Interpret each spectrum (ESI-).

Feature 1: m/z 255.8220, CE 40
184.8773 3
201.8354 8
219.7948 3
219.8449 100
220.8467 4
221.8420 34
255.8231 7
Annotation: Likely inorganic or metal-containing ion. Confidence 0.80. It comes off at 2.1 min.

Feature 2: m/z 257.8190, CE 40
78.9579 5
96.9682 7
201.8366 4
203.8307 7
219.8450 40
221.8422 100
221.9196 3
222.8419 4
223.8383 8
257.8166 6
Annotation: Likely inorganic or metal-containing ion. Confidence 0.80. It comes off at 2.1 min.

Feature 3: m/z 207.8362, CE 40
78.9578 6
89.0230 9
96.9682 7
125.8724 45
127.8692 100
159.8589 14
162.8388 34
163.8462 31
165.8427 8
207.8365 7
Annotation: Likely inorganic or metal-containing ion. Confidence 0.80. It comes off at 2.1 min.

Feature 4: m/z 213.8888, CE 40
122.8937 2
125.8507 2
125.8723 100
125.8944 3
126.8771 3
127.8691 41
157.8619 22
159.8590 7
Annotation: Likely inorganic or metal-containing ion. Confidence 0.80. It comes off at 2.1 min.

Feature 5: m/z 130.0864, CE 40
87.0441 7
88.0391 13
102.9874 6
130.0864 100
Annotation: Assigned ions: 88.0391 C3H6NO2-, 87.0441 C4H7O2-. Ion C6H12NO2-, likely [M-H]- of C6H13NO2; structure open. Confidence 0.80. It comes off at 2.1 min.

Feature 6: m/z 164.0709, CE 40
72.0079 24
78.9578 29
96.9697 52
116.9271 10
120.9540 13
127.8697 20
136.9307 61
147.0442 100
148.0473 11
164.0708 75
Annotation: Peaks explained: 147.0442 C9H7O2-, 72.0079 C2H2NO2-. C9H11NO2, seen as [M-H]-; assigned to Phenylalanine, NC(Cc1ccccc1)C(=O)O. The spectrum may be mixed. It comes off at 2.1 min.

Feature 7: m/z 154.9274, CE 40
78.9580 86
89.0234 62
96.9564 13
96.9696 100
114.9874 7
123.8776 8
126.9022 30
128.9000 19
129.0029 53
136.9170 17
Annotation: Likely inorganic or metal-containing ion. Confidence 0.80. It comes off at 2.1 min.

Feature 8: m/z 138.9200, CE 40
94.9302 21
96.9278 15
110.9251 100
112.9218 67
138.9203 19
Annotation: Likely inorganic or metal-containing ion. Confidence 0.80. It comes off at 2.2 min.

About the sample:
Organism or sample type: Homo sapiens
MS platform: Thermo Orbitrap Exploris 120
Material: whole blood
Method: negative ion mode, C18
Run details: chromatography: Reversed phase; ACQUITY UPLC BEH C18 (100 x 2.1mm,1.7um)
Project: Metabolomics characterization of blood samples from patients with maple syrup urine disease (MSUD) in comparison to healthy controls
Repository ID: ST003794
